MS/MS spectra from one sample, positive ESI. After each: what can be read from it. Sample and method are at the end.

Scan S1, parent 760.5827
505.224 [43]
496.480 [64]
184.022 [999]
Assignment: Ion formula probably C42H83NO8P+. Retention 61.3 min.

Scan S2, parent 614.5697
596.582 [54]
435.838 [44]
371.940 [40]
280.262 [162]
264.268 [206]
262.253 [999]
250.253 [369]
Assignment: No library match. Formula candidates: C37H76NO5+, score 0.84. Under C37H76NO5+: peaks explained: 280.262 C18H34NO+, 264.268 C18H34N+, 262.253 C18H32N+, 250.253 C17H32N+. Retention 60.7 min.

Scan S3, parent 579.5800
327.337 [118] C20H43N2O+
313.321 [120] C19H41N2O+
310.310 [999] C20H40NO+
309.326 [161] C20H41N2+
296.295 [991] C19H38NO+
295.311 [164] C19H39N2+
95.086 [64] C7H11+
Assignment: Likely N-[2-(heptadecanoylamino)ethyl]octadecanamide, CCCCCCCCCCCCCCCCCC(=O)NCCNC(=O)CCCCCCCCCCCCCCCC or a close isomer (C37H74N2O2, [M+H]+). Likely class: Fatty Acyls. Retention 60.9 min.
Possible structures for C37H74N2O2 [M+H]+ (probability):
  N-[2-(heptadecanoylamino)ethyl]octadecanamide, CCCCCCCCCCCCCCCCCC(=O)NCCNC(=O)CCCCCCCCCCCCCCCC: 0.74
  something else: 0.26

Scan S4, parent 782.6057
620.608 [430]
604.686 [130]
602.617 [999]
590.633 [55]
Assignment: Ion formula probably C45H85NO7P+. A better scan would help confirm this. Retention 61.3 min.

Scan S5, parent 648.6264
648.628 [999] precursor
630.616 [111] C42H80NO2+
612.603 [17]
436.125 [16]
284.294 [193] C18H38NO+
266.284 [143] C18H36N+
264.270 [41]
263.256 [45]
262.252 [38] C18H32N+
137.132 [25] C10H17+
123.117 [33] C9H15+
109.101 [44] C8H13+
97.101 [45] C7H13+
95.085 [50] C7H11+
Assignment: Ion C42H82NO3+, likely [M+H]+ of C42H81NO3; structure open. Likely class: Sphingolipids. Retention 61.0 min.

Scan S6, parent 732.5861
591.570 [112] C39H75O3+
368.324 [40]
341.295 [162]
340.292 [275]
339.289 [179] C21H39O3+
308.294 [48] C20H38NO+
185.077 [65]
184.073 [999] C5H15NO4P+
95.085 [44] C7H11+
Assignment: Ion formula probably C41H83NO7P+. Likely class: Glycerophospholipids. Retention 60.7 min.

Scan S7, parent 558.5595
558.560 [115] precursor
292.300 [999] C20H38N+
264.269 [325] C18H34N+
Assignment: Ion C38H72NO+, likely [M+H-2H2O]+ of C38H75NO3; structure open. Retention 61.3 min.

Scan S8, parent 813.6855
795.711 [400]
754.570 [126]
726.381 [56]
715.589 [103] C44H80N2O3P+
672.740 [46]
628.637 [266] C43H82NO+
606.632 [57]
207.917 [75]
184.015 [999] C7H7NO3P+
Assignment: Ion formula probably C47H94N2O6P+. A better scan would help confirm this. Retention 61.1 min.

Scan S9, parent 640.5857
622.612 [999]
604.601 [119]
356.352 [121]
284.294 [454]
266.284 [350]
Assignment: Ion formula C39H78NO5+; adduct and structure open. Some main peaks are unassigned, so the spectrum may be mixed. Retention 61.0 min.

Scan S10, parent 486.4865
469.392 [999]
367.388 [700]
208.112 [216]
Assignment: Ion formula probably C30H64NO3+. Retention 61.0 min.

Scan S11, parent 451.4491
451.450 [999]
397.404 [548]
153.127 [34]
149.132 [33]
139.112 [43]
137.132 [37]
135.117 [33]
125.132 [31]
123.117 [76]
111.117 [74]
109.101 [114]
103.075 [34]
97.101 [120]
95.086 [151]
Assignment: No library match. Formula candidates: C30H59O2+, score 0.88. Under C30H59O2+: main product ions: 397.404 C26H53O2+, 153.127 C10H17O+, 149.132 C11H17+, 139.112 C9H15O+, 137.132 C10H17+, 135.117 C10H15+, 125.132 C9H17+, 123.117 C9H15+, 111.117 C8H15+, 109.101 C8H13+, 103.075 C5H11O2+, 97.101 C7H13+, 95.086 C7H11+. Retention 61.0 min.

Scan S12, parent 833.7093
833.698 [999]
816.795 [11]
747.632 [62] C46H86NO4P+•
654.635 [11]
649.668 [30]
185.006 [15]
183.976 [198]
Assignment: Ion C47H98N2O7P+, likely [M+H]+ of C47H97N2O7P; structure open. A better scan would help confirm this. Retention 61.3 min.

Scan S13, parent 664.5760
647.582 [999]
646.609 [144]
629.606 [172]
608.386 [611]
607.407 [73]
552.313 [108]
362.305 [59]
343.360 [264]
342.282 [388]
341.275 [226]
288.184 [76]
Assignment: Ion formula probably C41H76NO5+. The selected precursor is its M+2 isotope peak. Retention 61.4 min.

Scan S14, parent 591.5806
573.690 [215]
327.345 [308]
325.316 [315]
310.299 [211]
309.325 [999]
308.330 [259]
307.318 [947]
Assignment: Ion formula probably C38H75N2O2+. A better scan would help confirm this. Retention 60.6 min.

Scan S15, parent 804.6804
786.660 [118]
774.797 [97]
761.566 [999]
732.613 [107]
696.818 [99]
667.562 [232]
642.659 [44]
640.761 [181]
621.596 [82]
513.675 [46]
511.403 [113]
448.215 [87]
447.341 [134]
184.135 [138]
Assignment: Ion formula probably C46H95NO7P+. A better scan would help confirm this. Retention 61.1 min.

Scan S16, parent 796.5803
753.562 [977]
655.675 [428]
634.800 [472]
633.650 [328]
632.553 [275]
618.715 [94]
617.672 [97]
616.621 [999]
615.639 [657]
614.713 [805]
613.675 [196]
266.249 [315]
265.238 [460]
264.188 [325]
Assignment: Ion formula probably C43H84NNaO8P+. Retention 60.8 min.

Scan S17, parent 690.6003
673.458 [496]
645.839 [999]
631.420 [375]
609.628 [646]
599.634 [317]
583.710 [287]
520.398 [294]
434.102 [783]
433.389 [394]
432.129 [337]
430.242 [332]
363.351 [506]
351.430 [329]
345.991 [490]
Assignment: Ion formula probably C43H80NO5+. A better scan would help confirm this. Retention 61.4 min.

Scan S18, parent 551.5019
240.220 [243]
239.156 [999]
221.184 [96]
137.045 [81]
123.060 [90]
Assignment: Ion formula C35H67O4+; adduct and structure open. A better scan would help confirm this. Retention 60.7 min.

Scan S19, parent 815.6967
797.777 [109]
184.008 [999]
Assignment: Ion formula probably C47H96N2O6P+. Retention 61.0 min.

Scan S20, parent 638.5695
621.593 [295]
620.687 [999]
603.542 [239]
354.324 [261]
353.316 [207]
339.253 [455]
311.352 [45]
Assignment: Ion formula probably C39H76NO5+. Some main peaks are unassigned, so the spectrum may be mixed. Retention 61.3 min.

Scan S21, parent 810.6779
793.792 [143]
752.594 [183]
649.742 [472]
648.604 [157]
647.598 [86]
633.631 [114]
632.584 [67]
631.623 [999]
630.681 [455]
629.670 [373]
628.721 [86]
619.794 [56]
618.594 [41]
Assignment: Ion formula probably C48H92NO8+. Retention 60.8 min.

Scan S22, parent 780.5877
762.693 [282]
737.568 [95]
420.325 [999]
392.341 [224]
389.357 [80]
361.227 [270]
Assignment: Ion formula probably C45H83NO7P+. Likely class: Glycerophospholipids. A better scan would help confirm this. Retention 60.7 min.

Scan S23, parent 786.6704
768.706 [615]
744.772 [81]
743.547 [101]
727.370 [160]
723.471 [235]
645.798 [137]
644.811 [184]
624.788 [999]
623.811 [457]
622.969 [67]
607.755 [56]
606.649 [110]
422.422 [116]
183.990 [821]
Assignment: Ion formula probably C46H90NO8+. The selected precursor is its M+2 isotope peak. Retention 61.0 min.

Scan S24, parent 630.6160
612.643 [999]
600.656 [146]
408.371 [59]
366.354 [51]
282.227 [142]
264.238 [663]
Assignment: Ion formula C42H80NO2+; adduct and structure open. A better scan would help confirm this. Some main peaks are unassigned, so the spectrum may be mixed. Retention 60.8 min.

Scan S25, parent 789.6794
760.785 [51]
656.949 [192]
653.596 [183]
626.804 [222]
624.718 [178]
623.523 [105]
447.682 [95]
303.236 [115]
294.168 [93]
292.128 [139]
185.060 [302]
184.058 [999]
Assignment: Ion formula probably C45H94N2O6P+. A better scan would help confirm this. Retention 61.2 min.

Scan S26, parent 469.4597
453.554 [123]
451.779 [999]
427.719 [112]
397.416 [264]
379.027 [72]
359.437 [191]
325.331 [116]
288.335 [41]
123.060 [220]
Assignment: Ion formula probably C30H61O3+. A better scan would help confirm this. Retention 61.0 min.

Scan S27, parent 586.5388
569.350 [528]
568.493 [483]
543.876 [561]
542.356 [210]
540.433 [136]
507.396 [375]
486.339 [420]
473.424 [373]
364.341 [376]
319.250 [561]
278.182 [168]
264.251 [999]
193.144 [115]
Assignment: Ion formula C35H72NO5+; adduct and structure open. A better scan would help confirm this. Retention 60.6 min.

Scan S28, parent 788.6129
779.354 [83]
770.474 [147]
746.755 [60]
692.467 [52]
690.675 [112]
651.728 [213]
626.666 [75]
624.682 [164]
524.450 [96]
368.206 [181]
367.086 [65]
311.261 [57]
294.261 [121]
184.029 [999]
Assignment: Ion formula probably C44H87NO8P+. A better scan would help confirm this. Retention 61.3 min.

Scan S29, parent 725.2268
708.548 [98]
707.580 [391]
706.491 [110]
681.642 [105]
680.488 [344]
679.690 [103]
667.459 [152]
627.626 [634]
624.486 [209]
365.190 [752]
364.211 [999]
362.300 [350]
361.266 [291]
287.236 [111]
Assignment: Ion formula probably C33H41O18+. A better scan would help confirm this. Retention 61.2 min.

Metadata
Source: Mus musculus
MS platform: LTQ Orbitrap Velos
Study design: Lipidomics of C57BL/6J mouse cortex after infection with wild-type West Nile virus, an E218A mutant, or mock inoculation with PBS. Samples were collected at 1, 2, 4 and 6 days after infection with 5 mice per group.
Treatment: wild-type West Nile virus
Extract: MPLEx chloroform/methanol, lipid phase
Material: brain cortex
Strain: C57BL/6J
Method: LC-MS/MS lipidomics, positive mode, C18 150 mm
Time: 2 days
Study: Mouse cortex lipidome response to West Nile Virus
